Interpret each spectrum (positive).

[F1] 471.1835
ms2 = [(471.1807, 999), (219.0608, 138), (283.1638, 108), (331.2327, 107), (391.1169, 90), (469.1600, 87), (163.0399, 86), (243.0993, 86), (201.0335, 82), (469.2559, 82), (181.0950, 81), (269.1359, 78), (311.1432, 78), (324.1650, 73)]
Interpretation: Tentative composition C20H32NaO11+. This spectrum alone may not be enough to confirm it. tR 2.6 min.

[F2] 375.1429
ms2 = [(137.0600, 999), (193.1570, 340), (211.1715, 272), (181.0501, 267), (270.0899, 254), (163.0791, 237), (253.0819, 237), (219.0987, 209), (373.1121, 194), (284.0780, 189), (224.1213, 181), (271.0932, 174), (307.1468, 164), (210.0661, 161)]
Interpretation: Precursor loses C3H9NO2 to 284.0780. tR 3.3 min.

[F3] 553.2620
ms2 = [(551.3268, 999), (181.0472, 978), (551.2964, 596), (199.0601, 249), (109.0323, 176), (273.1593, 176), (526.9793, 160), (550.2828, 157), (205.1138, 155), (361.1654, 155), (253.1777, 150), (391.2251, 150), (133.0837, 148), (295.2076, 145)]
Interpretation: Unassigned. tR 4.0 min.

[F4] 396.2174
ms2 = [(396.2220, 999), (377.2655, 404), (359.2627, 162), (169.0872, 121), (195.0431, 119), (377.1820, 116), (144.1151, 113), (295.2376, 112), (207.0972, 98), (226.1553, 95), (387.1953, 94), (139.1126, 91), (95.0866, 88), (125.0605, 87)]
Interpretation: Low-mass fragments fit 139.1126 C9H15O+, 125.0605 C7H9O2+, 95.0866 C7H11+. tR 4.7 min.

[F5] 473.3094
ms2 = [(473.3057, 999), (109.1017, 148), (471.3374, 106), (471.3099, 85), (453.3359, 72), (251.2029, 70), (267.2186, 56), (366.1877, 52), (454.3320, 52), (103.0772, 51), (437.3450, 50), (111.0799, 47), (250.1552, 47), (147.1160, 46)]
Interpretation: Low-mass fragments fit 109.1017 C8H13+. tR 6.0 min.

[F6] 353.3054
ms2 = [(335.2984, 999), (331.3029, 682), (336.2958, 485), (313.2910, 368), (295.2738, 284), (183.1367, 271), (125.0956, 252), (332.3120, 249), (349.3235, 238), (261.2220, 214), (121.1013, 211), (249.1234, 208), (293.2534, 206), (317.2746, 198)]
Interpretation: Low-mass fragments fit 121.1013 C9H13+. tR 6.4 min.

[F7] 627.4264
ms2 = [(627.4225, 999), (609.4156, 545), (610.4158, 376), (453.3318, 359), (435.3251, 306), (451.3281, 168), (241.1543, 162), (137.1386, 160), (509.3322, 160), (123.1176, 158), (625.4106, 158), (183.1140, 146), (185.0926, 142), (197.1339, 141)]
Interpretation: Precursor loses H2O to 609.4156. Low-mass fragments fit 123.1176 C9H15+. tR 6.5 min.

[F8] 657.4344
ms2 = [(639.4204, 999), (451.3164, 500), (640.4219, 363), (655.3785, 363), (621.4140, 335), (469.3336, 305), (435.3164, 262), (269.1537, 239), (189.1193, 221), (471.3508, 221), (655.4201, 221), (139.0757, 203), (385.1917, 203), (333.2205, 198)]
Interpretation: Precursor loses H2O to 639.4204, 2 H2O to 621.4140. tR 6.5 min.

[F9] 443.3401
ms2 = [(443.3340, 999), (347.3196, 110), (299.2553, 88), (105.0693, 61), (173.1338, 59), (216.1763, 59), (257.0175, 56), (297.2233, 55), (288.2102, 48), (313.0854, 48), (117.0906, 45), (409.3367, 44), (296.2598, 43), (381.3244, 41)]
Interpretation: Low-mass fragments fit 105.0693 C8H9+. tR 6.7 min.

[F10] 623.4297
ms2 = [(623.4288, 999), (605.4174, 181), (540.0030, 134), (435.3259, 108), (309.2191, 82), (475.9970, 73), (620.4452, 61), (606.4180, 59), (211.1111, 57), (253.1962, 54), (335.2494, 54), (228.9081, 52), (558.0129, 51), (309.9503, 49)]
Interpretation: Precursor loses H2O to 605.4174. tR 6.8 min.

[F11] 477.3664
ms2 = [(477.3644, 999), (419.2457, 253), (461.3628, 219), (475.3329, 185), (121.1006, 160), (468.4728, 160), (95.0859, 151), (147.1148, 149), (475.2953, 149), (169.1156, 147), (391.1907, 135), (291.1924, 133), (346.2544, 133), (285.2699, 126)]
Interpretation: Low-mass fragments fit 121.1006 C9H13+, 95.0859 C7H11+. tR 7.3 min.

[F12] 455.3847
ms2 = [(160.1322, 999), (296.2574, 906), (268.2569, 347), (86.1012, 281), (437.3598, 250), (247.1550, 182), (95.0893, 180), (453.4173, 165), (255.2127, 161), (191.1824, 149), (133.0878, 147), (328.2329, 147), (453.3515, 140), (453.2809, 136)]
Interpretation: No confident match or formula. tR 7.3 min.

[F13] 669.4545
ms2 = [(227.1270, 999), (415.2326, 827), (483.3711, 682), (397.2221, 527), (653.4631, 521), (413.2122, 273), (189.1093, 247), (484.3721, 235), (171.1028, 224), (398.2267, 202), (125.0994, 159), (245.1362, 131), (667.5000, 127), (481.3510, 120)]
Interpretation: Unknown. tR 8.0 min.

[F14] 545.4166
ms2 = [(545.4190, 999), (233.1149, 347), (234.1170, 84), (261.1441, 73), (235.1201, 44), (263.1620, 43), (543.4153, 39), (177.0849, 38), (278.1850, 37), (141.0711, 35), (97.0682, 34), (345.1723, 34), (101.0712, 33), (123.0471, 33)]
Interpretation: Low-mass fragments fit 101.0712 C4H9N2O+. tR 9.0 min.

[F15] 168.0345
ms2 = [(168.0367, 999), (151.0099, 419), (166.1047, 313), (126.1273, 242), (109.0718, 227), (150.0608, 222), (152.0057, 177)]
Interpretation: Tentative composition C5H6N5S+. tR 9.9 min.

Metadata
Source: Homo sapiens
MS platform: maXis
Preparation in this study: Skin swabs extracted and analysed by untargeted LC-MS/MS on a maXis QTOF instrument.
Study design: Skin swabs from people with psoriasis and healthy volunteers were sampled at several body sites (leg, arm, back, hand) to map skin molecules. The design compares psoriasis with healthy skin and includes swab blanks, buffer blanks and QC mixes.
Sample: material: skin swab; clinical group: healthy
Data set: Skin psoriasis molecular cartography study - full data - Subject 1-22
Keywords: Skin, Psoriasis
Repository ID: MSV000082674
